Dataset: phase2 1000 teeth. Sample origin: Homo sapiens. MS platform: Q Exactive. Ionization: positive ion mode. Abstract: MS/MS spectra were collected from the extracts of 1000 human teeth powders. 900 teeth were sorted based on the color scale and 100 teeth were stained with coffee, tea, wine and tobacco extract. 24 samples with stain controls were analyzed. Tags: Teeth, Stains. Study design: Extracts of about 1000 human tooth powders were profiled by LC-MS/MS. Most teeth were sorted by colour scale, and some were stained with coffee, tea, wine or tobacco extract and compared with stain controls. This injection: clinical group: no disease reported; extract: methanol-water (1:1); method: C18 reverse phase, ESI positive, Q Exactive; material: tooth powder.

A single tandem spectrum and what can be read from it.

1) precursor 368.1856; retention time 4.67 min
368.1861:999[C22H26NO4+ precursor] 323.1647:220[C21H23O3+ loss of CH3NO] 326.1408:187 309.1125:133[C19H17O4+ loss of C3H9N] 281.1174:93[C18H17O3+ loss of C4H9NO] 325.1307:80[C19H19NO4+•] 353.1623:76[C21H23NO4+•] 283.1331:42[C18H19O3+ loss of C4H7NO] 241.0865:34[C15H13O3+] 351.1615:33 253.1230:31[C17H17O2+] 228.0730:29 325.1799:24[C21H25O3+ loss of HNCO] 352.1535:23[C21H22NO4+ loss of CH4] 308.1677:23 308.1315:22 295.1680:19
Interpretation: Ion C22H26NO4+, likely [M+H]+ of C22H25NO4; structure open.
Chance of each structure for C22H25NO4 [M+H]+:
- CCCc1cc(=O)oc2c3c(c4c(c12)OC(C)(C)C=C4)OC(C)C(C)=C3N, p=25%
- COc1cc2c(cc1OC)C1C(C)C(=O)C(C)=CC13CC(C)(C)N=C3C2=O, p=5%
- other, p=70%
